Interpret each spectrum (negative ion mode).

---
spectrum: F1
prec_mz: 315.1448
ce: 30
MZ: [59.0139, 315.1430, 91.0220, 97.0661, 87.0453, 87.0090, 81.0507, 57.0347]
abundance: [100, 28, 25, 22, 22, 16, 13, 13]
ion: ["C2H3O2-", "C15H23O7- precursor", null, "C6H9O-", "C4H7O2-", "C3H3O3-", null, "C3H5O-"]
Assignment: Best ion formula, uncertain: C15H23O7-. (p = 0.79). RT 5.6 min.

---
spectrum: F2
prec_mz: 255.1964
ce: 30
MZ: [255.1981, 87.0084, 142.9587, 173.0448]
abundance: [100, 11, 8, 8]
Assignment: Best ion formula, uncertain: C15H27O3-. The spectrum may be mixed. RT 5.6 min.

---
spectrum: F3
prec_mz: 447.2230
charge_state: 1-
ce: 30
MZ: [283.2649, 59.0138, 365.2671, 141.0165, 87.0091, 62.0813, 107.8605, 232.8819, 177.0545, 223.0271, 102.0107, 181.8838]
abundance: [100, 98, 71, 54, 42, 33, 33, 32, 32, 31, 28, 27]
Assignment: Best ion formula, uncertain: C21H35O10-. This scan alone may not settle the call. The spectrum may be mixed. RT 5.6 min.

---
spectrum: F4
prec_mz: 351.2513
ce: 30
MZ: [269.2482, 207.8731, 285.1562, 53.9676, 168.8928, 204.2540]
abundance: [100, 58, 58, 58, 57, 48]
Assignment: Best ion formula, uncertain: C19H36NaO4-. This ion alone may not settle the call. Much of the strong signal is not assigned to this ion. RT 5.6 min.

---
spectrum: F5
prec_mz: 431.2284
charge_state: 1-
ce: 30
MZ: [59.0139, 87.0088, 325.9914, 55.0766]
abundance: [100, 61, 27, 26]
ion: ["C2H3O2-", "C3H3O3-", null, null]
Assignment: Ion formula C21H35O9-; adduct and structure open. This scan alone may not settle the call. (p = 0.98). RT 5.6 min.

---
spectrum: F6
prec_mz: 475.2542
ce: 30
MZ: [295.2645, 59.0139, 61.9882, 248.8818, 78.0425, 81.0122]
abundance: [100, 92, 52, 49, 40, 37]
ion: ["C19H35O2-", "C2H3O2-", null, null, null, null]
Assignment: Ion formula C23H39O10-; adduct and structure open. This scan alone may not settle the call. (p = 0.92) The spectrum may be mixed. RT 5.6 min.

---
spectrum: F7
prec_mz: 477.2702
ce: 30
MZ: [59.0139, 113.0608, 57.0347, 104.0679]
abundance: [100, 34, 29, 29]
ion: ["C2H3O2-", "C6H9O2-", "C3H5O-", null]
Assignment: Best ion formula, uncertain: C23H41O10-. This scan alone may not settle the call. (p = 0.84) The spectrum may be mixed. RT 5.6 min.

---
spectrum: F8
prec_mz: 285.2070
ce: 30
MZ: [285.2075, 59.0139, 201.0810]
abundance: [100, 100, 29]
ion: ["C16H29O4- precursor", "C2H3O2-", null]
Assignment: Ion formula C16H29O4-; adduct and structure open. This scan alone may not settle the call. (p = 0.96) The spectrum may be mixed. RT 5.6 min.

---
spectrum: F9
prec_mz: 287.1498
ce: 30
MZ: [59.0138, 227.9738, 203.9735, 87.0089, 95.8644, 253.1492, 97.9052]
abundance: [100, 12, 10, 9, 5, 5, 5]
ion: ["C2H3O2-", null, null, "C3H3O3-", null, null, null]
Assignment: Best ion formula, uncertain: C14H23O6-. (p = 0.57) The spectrum may be mixed. RT 5.6 min.

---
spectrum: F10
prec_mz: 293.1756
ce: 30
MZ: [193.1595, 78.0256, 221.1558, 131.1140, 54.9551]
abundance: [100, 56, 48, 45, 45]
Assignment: Ion formula C17H25O4-; adduct and structure open. RT 5.6 min.

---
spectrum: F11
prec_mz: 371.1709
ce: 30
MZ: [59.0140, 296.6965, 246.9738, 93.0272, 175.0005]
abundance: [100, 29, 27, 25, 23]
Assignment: Ion formula C18H27O8-; adduct and structure open. This scan alone may not settle the call. Much of the strong signal is not assigned to this ion. The spectrum may be mixed. RT 5.6 min.

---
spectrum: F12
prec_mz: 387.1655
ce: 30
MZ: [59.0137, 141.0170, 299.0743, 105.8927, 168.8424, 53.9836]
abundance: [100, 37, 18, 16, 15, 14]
ion: ["C2H3O2-", null, null, null, null, null]
Assignment: Best ion formula, uncertain: C18H27O9-. (p = 0.64) The spectrum may be mixed. RT 5.6 min.

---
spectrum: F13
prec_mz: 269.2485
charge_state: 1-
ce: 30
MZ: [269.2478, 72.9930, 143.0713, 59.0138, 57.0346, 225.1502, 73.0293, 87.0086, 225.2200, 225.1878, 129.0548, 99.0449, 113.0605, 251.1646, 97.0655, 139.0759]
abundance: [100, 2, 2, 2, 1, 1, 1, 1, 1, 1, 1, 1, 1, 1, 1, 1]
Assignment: C17H33O2-; most likely C17H34O2 as [M-H]-. No structure assigned. RT 5.6 min.

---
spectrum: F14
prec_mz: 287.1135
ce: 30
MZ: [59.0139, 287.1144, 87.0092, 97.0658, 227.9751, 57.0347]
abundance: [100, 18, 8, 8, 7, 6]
ion: ["C2H3O2-", "C13H19O7- precursor", "C3H3O3-", "C6H9O-", null, "C3H5O-"]
Assignment: Best ion formula, uncertain: C13H19O7-. (p = 0.56). RT 5.6 min.

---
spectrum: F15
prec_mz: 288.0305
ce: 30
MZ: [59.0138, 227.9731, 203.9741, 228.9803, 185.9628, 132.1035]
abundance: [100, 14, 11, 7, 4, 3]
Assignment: Tentative formulas, best first: C11H12Cl2N3O2-, score 0.13. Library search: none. The spectrum may be mixed. RT 5.6 min.

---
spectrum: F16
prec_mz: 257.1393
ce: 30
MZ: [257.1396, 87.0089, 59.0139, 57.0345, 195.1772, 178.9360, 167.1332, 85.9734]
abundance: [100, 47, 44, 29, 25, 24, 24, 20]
ion: ["C13H21O5- precursor", "C3H3O3-", "C2H3O2-", "C3H5O-", null, null, null, null]
Assignment: Best ion formula, uncertain: C13H21O5-. (p = 0.75) The spectrum may be mixed. RT 5.6 min.

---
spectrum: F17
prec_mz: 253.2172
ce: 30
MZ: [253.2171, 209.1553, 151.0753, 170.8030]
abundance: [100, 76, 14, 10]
ion: ["C16H29O2- precursor", "C13H21O2- (loss of C3H8)", null, null]
Assignment: C16H29O2-; most likely C16H30O2 as [M-H]-. No structure assigned. (p = 0.81) The spectrum may be mixed. RT 5.6 min.

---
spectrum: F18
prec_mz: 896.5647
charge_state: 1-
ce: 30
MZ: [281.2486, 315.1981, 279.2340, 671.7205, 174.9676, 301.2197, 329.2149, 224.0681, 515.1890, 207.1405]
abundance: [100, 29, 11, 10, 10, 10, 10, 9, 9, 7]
ion: ["C18H33O2-", null, null, null, null, null, null, null, null, null]
Assignment: C48H83NO12P-; most likely C46H80NO10P as [M+CH3COO]-. No structure assigned. This scan alone may not settle the call. (p = 0.71). RT 5.6 min.
Ranked candidates for C46H80NO10P [M+CH3COO]-: 10% CCCCCCCCC=CCCCCCCCC(=O)OCC(COP(=O)([O-])OCC[N+](C)(C)C)OC(=O)CCCC=CCC1C=CC(=O)C1C=CC(O)CCCCC; 5% CCCCCCC=CCCCCCCCCCC(=O)OC(COC(=O)CCCC=CCC1C=CC(=O)C1C=CC(O)CCCCC)COP(=O)([O-])OCC[N+](C)(C)C; 85% other

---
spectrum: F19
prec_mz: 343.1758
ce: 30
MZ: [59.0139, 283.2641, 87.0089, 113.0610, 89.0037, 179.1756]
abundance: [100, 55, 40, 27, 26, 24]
ion: ["C2H3O2-", null, "C3H3O3-", "C6H9O2-", null, null]
Assignment: Ion formula C17H27O7-; adduct and structure open. This scan alone may not settle the call. (p = 0.92) The spectrum may be mixed. RT 5.6 min.

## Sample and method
Instrument: Thermo Orbitrap ID-X Tribrid
Method: negative mode lipidomics, C18
Run type: pooled QC
Sample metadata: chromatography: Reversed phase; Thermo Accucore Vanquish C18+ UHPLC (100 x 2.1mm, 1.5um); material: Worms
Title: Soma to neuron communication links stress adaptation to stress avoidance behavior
